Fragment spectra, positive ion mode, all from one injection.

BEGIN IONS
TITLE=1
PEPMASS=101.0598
76.0441 4
80.9681 4
83.0493 44 C5H7O+
101.0597 100 C5H9O2+ precursor
END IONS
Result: C5H9O2+; most likely C5H8O2 as [M+H]+. No structure assigned. Estimated probability 0.89. RT 4.2 min.
Candidates for C5H8O2 [M+H]+, with the chance of each: 11% Glutaraldehyde, O=CCCCC=O | 4% 4-pentenoic acid, C=CCCC(=O)O | 85% something else

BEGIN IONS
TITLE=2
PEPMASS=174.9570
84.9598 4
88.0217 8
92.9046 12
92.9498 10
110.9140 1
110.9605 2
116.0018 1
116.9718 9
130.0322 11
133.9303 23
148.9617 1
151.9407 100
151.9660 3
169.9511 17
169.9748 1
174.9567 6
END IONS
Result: Reads as inorganic or metal-containing ion. Estimated probability 0.80. RT 9.8 min.

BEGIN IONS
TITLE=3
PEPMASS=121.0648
93.0613 2
93.0701 2 C7H9+
121.0650 100 C8H9O+ precursor
END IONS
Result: Composition C8H9O+; not identified further. A better scan would help confirm this. Estimated probability 0.98. RT 6.1 min.

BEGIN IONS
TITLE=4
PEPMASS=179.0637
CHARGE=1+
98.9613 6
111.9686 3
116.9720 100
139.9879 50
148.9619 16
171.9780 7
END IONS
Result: Reads as inorganic or metal-containing ion. Estimated probability 0.80. RT 9.7 min.

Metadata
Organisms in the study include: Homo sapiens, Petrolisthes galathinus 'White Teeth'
Acquired on: Q Exactive
Preparation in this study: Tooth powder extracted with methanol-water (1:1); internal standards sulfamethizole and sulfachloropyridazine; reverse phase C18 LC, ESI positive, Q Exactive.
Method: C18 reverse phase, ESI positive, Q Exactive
Extract: methanol-water (1:1)
Dataset: phase2 1000 teeth
MassIVE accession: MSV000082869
